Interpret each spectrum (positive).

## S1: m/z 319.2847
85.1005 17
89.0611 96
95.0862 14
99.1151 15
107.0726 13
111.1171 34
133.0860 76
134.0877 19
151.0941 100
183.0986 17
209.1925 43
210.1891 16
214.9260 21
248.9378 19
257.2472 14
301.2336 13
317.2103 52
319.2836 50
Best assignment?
C18H39O4+; most likely C18H38O4 as [M+H]+. No structure assigned. Observed at 365 s.

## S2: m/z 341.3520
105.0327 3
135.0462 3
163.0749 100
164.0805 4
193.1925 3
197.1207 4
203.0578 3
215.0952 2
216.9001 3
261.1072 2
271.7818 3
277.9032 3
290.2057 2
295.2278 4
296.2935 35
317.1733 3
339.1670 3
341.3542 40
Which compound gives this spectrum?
Tentative composition C21H45N2O+. A better scan would help confirm this. Some main peaks are unassigned, so the spectrum may be mixed. Observed at 363 s.

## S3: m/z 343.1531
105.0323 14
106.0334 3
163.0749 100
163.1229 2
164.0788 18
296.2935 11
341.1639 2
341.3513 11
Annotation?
Likely Di(propylene glycol) dibenzoate, CC(COCC(C)OC(=O)c1ccccc1)OC(=O)c1ccccc1 or a close isomer (C20H22O5, [M+H]+). A better scan would help confirm this. Observed at 365 s.
Structure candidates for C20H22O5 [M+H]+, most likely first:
Di(propylene glycol) dibenzoate, CC(COCC(C)OC(=O)c1ccccc1)OC(=O)c1ccccc1 47%
3-(3-benzoyloxypropoxy)propyl benzoate, O=C(OCCCOCCCOC(=O)c1ccccc1)c1ccccc1 8%
2-(2-benzoyloxypropoxy)propyl benzoate, CC(COC(=O)c1ccccc1)OCC(C)OC(=O)c1ccccc1 7%
something else 38%
Fragment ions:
163.0749: C10H11O2+
105.0323: C7H5O+

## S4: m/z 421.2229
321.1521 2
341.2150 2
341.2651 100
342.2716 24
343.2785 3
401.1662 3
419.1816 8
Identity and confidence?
Likely 2-[2-(2-dodecoxyethoxy)ethoxy]ethyl hydrogen sulfate, CCCCCCCCCCCCOCCOCCOCCOS(=O)(=O)O or a close isomer (C18H38O7S, [M+Na]+). Observed at 367 s.
Structure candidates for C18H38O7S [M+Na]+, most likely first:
2-[2-(2-dodecoxyethoxy)ethoxy]ethyl hydrogen sulfate, CCCCCCCCCCCCOCCOCCOCCOS(=O)(=O)O 71%
something else 29%
Fragment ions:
341.2651: C18H38NaO4+ loss of SO3

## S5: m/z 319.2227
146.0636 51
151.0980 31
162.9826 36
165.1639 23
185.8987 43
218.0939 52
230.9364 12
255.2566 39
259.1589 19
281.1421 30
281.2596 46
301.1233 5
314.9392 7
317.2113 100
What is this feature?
Tentative composition C18H32NaO3+. Another ion of the same compound would help confirm this. Observed at 362 s.

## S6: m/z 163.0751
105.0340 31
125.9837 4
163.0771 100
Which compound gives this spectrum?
C10H11O2+; most likely C10H10O2 as [M+H]+. No structure assigned. A better scan would help confirm this. Observed at 363 s.
Structure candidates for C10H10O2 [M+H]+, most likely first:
Allyl benzoate, C=CCOC(=O)c1ccccc1 28%
Benzoylacetone, CC(=O)CC(=O)c1ccccc1 7%
1-(7-methoxycyclohepta-1,3,4,6-tetraen-1-yl)ethanone, COC1=CC=C=CC=C1C(C)=O 5%
something else 60%
Fragment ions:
163.0771: C10H11O2+ (precursor)
105.0340: C7H5O+ loss of C3H6O

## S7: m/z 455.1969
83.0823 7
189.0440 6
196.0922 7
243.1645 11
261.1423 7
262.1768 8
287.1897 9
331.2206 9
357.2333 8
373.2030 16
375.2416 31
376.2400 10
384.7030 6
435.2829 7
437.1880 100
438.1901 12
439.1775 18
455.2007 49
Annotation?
Losses from the precursor: H2O to 437.1880, SO3 to 375.2416. Formula candidates: C18H36N2O7PS+, score 0.13. Observed at 368 s.

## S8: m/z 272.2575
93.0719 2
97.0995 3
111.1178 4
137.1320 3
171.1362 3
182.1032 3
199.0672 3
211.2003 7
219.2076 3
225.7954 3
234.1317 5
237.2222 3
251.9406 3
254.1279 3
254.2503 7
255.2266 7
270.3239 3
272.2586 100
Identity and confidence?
Ion formula C16H34NO2+; adduct and structure open. Observed at 364 s.

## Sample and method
Species: Homo sapiens
Instrument: maXis
Preparation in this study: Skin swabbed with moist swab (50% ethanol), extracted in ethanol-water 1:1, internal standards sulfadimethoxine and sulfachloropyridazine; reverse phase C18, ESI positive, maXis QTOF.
Clinical group: healthy
Method: C18 reverse phase, ESI positive, maXis
Material: facial skin swab
Extract: ethanol-water 1:1
Project: Shiseido skin samples
